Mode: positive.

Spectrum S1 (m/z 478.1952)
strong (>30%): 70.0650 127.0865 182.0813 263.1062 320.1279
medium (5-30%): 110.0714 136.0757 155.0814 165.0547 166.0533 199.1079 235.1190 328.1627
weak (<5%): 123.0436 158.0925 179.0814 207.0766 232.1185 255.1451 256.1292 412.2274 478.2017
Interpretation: By mass alone: 155.0814 C7H11N2O2+, 136.0757 C8H10NO+, 127.0865 C6H11N2O+, 110.0714 C5H8N3+, 70.0650 C4H8N+. Often a marker: 136.0757 (tyrosine immonium), 70.0650 (proline immonium); isomers are possible. Ranked ion formulas (unconfirmed): C24H29N3NaO6+ (93% of fragment height). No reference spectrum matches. Eluted at 65 s.

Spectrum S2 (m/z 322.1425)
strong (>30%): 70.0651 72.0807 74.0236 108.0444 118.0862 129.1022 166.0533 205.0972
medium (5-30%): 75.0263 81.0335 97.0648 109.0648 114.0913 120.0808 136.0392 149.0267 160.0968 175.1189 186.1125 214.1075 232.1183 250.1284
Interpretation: By mass alone: 160.0968 C7H14NO3+, 129.1022 C6H13N2O+, 120.0808 C8H10N+, 118.0862 C5H12NO2+, 114.0913 C6H12NO+, 109.0648 C7H9O+, 108.0444 C6H6NO+, 97.0648 C6H9O+, 81.0335 C5H5O+, 74.0236 C2H4NO2+, 72.0807 C4H10N+, 70.0651 C4H8N+. Often a marker: 120.0808 (phenylalanine immonium), 70.0651 (proline immonium); isomers are possible. No formula scored well. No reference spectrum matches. Eluted at 65 s.

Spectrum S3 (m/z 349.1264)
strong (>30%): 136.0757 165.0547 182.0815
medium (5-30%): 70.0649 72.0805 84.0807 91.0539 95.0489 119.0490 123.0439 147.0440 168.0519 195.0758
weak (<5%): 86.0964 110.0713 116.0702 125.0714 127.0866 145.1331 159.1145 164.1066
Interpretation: By mass alone: 136.0757 C8H10NO+, 123.0439 C7H7O2+, 95.0489 C6H7O+, 91.0539 C7H7+, 84.0807 C5H10N+, 72.0805 C4H10N+, 70.0649 C4H8N+. Often a marker: 136.0757 (tyrosine immonium), 70.0649 (proline immonium); isomers are possible. No formula scored well. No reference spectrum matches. Eluted at 66 s.

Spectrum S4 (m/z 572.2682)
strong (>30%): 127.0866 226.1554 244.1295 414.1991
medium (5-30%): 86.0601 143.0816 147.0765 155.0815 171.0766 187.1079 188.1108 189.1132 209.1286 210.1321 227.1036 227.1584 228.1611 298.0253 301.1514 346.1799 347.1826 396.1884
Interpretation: By mass alone: 171.0766 C7H11N2O3+, 155.0815 C7H11N2O2+, 147.0765 C5H11N2O3+, 143.0816 C6H11N2O2+, 127.0866 C6H11N2O+, 86.0601 C4H8NO+. No formula scored well. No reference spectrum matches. Eluted at 68 s.

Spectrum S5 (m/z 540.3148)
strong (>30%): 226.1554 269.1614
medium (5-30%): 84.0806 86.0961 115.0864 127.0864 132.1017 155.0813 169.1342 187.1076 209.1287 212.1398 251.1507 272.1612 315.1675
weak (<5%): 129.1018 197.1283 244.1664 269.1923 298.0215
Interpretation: Tentative composition C24H42N7O7+. This ion alone may not settle the call. Confidence 0.89. Eluted at 69 s.
Assigned peaks: 269.1923 C8H25N6O4+; 269.1614 C12H21N4O3+; 251.1507 C12H19N4O2+; 244.1664 C11H22N3O3+; 226.1554 C11H20N3O2+; 212.1398 C10H18N3O2+; 209.1287 C11H17N2O2+; 187.1076 C8H15N2O3+; 169.1342 C9H17N2O+; 155.0813 C7H11N2O2+; 132.1017 C6H14NO2+; 129.1018 C6H13N2O+; 127.0864 C6H11N2O+; 115.0864 C5H11N2O+; 86.0961 C5H12N+; 84.0806 C5H10N+

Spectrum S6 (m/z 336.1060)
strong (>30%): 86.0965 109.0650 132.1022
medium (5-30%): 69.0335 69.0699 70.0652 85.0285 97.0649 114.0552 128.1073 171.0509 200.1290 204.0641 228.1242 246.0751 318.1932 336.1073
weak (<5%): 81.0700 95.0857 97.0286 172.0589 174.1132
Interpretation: C14H19NNaO7+; most likely C14H19NO7 as [M+Na]+. No structure assigned. This ion alone may not settle the call. Confidence 0.78. Eluted at 72 s.
Assigned peaks: 336.1073 C14H19NNaO7+ (precursor); 204.0641 C9H11NNaO3+; 200.1290 C10H18NO3+; 174.1132 C8H16NO3+; 172.0589 C5H11NNaO4+; 171.0509 C4H11O7+; 132.1022 C6H14NO2+; 128.1073 C7H14NO+; 114.0552 C5H8NO2+; 109.0650 C7H9O+; 97.0649 C6H9O+; 97.0286 C5H5O2+; 95.0857 C7H11+; 86.0965 C5H12N+; 85.0285 C4H5O2+; 81.0700 C6H9+; 70.0652 C4H8N+; 69.0699 C5H9+; 69.0335 C4H5O+

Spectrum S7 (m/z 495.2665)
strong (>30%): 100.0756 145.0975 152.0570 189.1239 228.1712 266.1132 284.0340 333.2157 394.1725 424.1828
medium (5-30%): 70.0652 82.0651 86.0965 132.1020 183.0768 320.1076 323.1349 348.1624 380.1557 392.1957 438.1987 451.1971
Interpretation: C20H39N4O10+; most likely C20H38N4O10 as [M+H]+. No structure assigned. Class: Carboxylic acids and derivatives. This scan alone may not settle the call. Confidence 0.89. Eluted at 72 s.
Assigned peaks: 394.1725 C16H28NO10+; 380.1557 C15H26NO10+; 348.1624 C10H26N3O10+; 323.1349 C13H23O9+; 266.1132 C12H16N3O4+; 228.1712 C11H22N3O2+; 189.1239 C8H17N2O3+; 183.0768 C8H11N2O3+; 145.0975 C6H13N2O2+; 132.1020 C6H14NO2+; 100.0756 C5H10NO+; 86.0965 C5H12N+; 82.0651 C5H8N+; 70.0652 C4H8N+

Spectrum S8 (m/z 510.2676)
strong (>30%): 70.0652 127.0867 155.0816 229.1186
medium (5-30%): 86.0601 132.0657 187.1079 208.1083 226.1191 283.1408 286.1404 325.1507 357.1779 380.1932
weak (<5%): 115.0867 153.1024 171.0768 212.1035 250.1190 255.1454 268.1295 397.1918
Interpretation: C22H36N7O7+; most likely C22H35N7O7 as [M+H]+. No structure assigned. This scan alone may not settle the call. Confidence 0.90. Eluted at 73 s.
Assigned peaks: 380.1932 C17H26N5O5+; 357.1779 C15H25N4O6+; 325.1507 C14H21N4O5+; 283.1408 C12H19N4O4+; 229.1186 C10H17N2O4+; 226.1191 C10H16N3O3+; 208.1083 C10H14N3O2+; 187.1079 C8H15N2O3+; 155.0816 C7H11N2O2+; 132.0657 C5H10NO3+; 127.0867 C6H11N2O+; 86.0601 C4H8NO+; 70.0652 C4H8N+

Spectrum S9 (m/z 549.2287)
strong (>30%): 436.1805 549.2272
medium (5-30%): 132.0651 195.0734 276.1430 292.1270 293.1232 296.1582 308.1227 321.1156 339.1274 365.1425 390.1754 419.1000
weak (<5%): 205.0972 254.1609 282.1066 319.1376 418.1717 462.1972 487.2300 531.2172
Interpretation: C22H34N6NaO9+; most likely C22H34N6O9 as [M+Na]+. No structure assigned. Class: Polypeptides. This ion alone may not settle the call. Confidence 0.90. Eluted at 73 s.
Assigned peaks: 549.2272 C22H34N6NaO9+ (precursor); 531.2172 C22H32N6NaO8+; 436.1805 C17H27N5NaO7+; 296.1582 C12H23N3NaO4+; 292.1270 C12H19N3NaO4+; 282.1066 C10H17N3NaO5+; 205.0972 C11H13N2O2+; 132.0651 C5H10NO3+

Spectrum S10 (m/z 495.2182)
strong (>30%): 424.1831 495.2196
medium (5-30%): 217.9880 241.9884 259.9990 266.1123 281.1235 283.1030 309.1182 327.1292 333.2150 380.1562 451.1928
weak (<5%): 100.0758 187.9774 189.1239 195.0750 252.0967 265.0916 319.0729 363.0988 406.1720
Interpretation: C19H32N6NaO8+; most likely C19H32N6O8 as [M+Na]+. No structure assigned. Class: Polypeptides. This ion alone may not settle the call. Confidence 0.88. Eluted at 82 s.
Assigned peaks: 495.2196 C19H32N6NaO8+ (precursor); 424.1831 C18H26N5O7+; 406.1720 C18H24N5O6+; 380.1562 C16H22N5O6+; 333.2150 C17H30N2NaO3+; 283.1030 C11H15N4O5+; 259.9990 C4H5N4NaO8+•; 189.1239 C8H17N2O3+; 100.0758 C5H10NO+

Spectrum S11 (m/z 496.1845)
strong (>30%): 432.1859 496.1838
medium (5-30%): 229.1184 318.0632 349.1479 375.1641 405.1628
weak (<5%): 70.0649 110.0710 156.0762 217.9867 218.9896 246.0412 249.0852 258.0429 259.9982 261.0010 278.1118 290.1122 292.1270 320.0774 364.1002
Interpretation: Tentative composition C19H31N5NaO7S+. Confidence 0.61. Eluted at 84 s.
Assigned peaks: 496.1838 C19H31N5NaO7S+ (precursor); 432.1859 C18H27N5NaO6+; 405.1628 C18H26N2NaO7+; 375.1641 C16H24N4NaO5+; 349.1479 C14H22N4NaO5+; 229.1184 C10H17N2O4+; 217.9867 C5H4N3O5S+; 110.0710 C5H8N3+; 70.0649 C4H8N+

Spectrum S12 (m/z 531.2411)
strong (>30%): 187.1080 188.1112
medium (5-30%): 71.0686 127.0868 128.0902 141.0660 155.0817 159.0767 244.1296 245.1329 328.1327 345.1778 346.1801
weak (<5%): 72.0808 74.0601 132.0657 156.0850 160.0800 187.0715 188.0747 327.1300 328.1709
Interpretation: C21H35N6O10+; most likely C21H34N6O10 as [M+H]+. No structure assigned. Class: Polypeptides. This scan alone may not settle the call. Confidence 0.91. Eluted at 85 s.
Assigned peaks: 345.1778 C14H25N4O6+; 244.1296 C10H18N3O4+; 187.1080 C8H15N2O3+; 187.0715 C7H11N2O4+; 159.0767 C6H11N2O3+; 155.0817 C7H11N2O2+; 141.0660 C6H9N2O2+; 127.0868 C6H11N2O+; 72.0808 C4H10N+

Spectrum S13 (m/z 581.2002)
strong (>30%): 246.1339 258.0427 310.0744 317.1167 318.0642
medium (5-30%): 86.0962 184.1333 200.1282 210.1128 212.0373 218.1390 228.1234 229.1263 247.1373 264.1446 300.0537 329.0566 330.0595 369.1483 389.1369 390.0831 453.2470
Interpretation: By mass alone: 86.0962 C5H12N+. Ranked ion formulas (unconfirmed): C27H37N2O8S2+ (100% of fragment height). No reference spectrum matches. Eluted at 89 s.

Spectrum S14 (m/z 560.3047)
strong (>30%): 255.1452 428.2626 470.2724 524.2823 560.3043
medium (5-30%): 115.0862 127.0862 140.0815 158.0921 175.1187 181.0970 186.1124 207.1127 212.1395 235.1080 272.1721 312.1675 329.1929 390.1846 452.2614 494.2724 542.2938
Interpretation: Mass differences fit H2O to 542.2938, 2 H2O to 524.2823, C5H8O4 to 428.2626. By mass alone: 158.0921 C6H12N3O2+, 140.0815 C6H10N3O+, 115.0862 C5H11N2O+. No formula scored well. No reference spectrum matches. Eluted at 92 s.

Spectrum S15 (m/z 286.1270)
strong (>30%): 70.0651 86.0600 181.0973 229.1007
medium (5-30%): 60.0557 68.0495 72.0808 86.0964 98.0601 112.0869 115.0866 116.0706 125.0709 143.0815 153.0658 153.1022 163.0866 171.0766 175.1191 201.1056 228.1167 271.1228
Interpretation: Composition C11H21NNaO6+; not identified further. This scan alone may not settle the call. Some main peaks are unassigned, so the spectrum may be mixed. Eluted at 92 s.

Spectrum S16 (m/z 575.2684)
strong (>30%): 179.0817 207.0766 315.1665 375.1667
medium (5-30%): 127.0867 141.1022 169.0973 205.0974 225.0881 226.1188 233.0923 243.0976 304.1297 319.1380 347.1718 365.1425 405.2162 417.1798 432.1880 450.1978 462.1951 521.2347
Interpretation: Mass differences fit 3 H2O to 521.2347. By mass alone: 169.0973 C8H13N2O2+, 141.1022 C7H13N2O+, 127.0867 C6H11N2O+. No formula scored well. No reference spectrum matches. Eluted at 93 s.

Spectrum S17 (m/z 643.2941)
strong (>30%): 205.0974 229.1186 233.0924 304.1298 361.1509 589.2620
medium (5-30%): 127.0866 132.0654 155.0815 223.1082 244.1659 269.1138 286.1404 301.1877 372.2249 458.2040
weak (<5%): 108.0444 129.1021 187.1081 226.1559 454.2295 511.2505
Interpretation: Mass differences fit 3 H2O to 589.2620. By mass alone: 155.0815 C7H11N2O2+, 132.0654 C5H10NO3+, 127.0866 C6H11N2O+. No formula scored well. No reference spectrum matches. Eluted at 96 s.

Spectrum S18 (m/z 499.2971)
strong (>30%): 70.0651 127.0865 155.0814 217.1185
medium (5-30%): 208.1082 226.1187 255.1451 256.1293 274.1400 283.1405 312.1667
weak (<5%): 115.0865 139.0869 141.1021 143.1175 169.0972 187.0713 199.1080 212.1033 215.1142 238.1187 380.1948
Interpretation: By mass alone: 155.0814 C7H11N2O2+, 127.0865 C6H11N2O+, 70.0651 C4H8N+. Often a marker: 70.0651 (proline immonium); isomers are possible. No formula scored well. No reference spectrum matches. Eluted at 96 s.

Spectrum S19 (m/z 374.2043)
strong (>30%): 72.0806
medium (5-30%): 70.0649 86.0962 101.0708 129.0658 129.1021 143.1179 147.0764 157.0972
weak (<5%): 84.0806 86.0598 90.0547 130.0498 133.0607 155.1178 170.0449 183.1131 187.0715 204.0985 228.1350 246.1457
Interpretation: C15H28N5O6+; most likely C15H27N5O6 as [M+H]+. No structure assigned. Confidence 0.79. Eluted at 97 s.
Assigned peaks: 246.1457 C10H20N3O4+; 183.1131 C9H15N2O2+; 157.0972 C7H13N2O2+; 147.0764 C5H11N2O3+; 143.1179 C7H15N2O+; 133.0607 C4H9N2O3+; 129.1021 C6H13N2O+; 129.0658 C5H9N2O2+; 101.0708 C4H9N2O+; 90.0547 C3H8NO2+; 86.0962 C5H12N+; 72.0806 C4H10N+; 70.0649 C4H8N+
Structure candidates for C15H27N5O6 [M+H]+, most likely first: 0.19 Gln-Val-Gln, CC(C)C(NC(=O)C(N)CCC(N)=O)C(=O)NC(CCC(N)=O)C(=O)O; 0.81 something else

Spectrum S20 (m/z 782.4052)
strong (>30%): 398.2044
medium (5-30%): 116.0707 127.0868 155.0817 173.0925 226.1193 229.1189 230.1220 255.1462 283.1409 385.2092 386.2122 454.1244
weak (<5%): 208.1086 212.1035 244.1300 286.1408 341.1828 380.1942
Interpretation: By mass alone: 173.0925 C7H13N2O3+, 155.0817 C7H11N2O2+, 127.0868 C6H11N2O+, 116.0707 C5H10NO2+. No formula scored well. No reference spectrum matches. Eluted at 98 s.

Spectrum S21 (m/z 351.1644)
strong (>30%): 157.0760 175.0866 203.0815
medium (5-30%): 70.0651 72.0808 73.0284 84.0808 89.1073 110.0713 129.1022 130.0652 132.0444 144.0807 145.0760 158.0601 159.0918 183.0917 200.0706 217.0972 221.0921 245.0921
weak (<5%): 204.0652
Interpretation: C14H24N4NaO5+; most likely C14H24N4O5 as [M+Na]+. No structure assigned. This scan alone may not settle the call. Confidence 0.90. Eluted at 99 s.
Assigned peaks: 245.0921 C13H13N2O3+; 221.0921 C11H13N2O3+; 217.0972 C12H13N2O2+; 204.0652 C11H10NO3+; 203.0815 C11H11N2O2+; 200.0706 C12H10NO2+; 183.0917 C12H11N2+; 175.0866 C10H11N2O+; 159.0918 C10H11N2+; 158.0601 C10H8NO+; 157.0760 C10H9N2+; 145.0760 C9H9N2+; 144.0807 C10H10N+; 132.0444 C8H6NO+; 130.0652 C9H8N+; 129.1022 C6H13N2O+; 110.0713 C5H8N3+; 89.1073 C4H13N2+; 84.0808 C5H10N+; 73.0284 C3H5O2+; 72.0808 C4H10N+; 70.0651 C4H8N+
Structure candidates for C14H24N4O5 [M+Na]+, most likely first: 0.15 CC(C)C(NC(=O)C1CCCN1C(=O)CN)C(=O)NCC(=O)O (in silico); 0.03 CC(C)C(NC(=O)CNC(=O)C1CCCN1)C(=O)NCC(=O)O (in silico); 0.82 something else

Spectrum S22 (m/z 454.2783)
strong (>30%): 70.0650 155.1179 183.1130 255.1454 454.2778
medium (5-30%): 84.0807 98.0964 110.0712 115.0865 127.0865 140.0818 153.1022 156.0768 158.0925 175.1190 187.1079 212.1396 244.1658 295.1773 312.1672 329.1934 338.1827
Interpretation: C20H36N7O5+; most likely C20H35N7O5 as [M+H]+. No structure assigned. Confidence 0.77. Eluted at 100 s.
Assigned peaks: 454.2778 C20H36N7O5+ (precursor); 338.1827 C15H24N5O4+; 329.1934 C13H25N6O4+; 312.1672 C13H22N5O4+; 295.1773 C14H23N4O3+; 255.1454 C11H19N4O3+; 244.1658 C11H22N3O3+; 212.1396 C10H18N3O2+; 187.1079 C8H15N2O3+; 183.1130 C9H15N2O2+; 175.1190 C6H15N4O2+; 158.0925 C6H12N3O2+; 156.0768 C6H10N3O2+; 155.1179 C8H15N2O+; 153.1022 C8H13N2O+; 140.0818 C6H10N3O+; 127.0865 C6H11N2O+; 115.0865 C5H11N2O+; 110.0712 C5H8N3+; 98.0964 C6H12N+; 84.0807 C5H10N+; 70.0650 C4H8N+

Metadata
Source: Burkholderia
Acquired on: Orbitrap ID-X
Extract: butanol
Medium: 2S4G
Method: Orbitrap ID-X LC-MS/MS
Title: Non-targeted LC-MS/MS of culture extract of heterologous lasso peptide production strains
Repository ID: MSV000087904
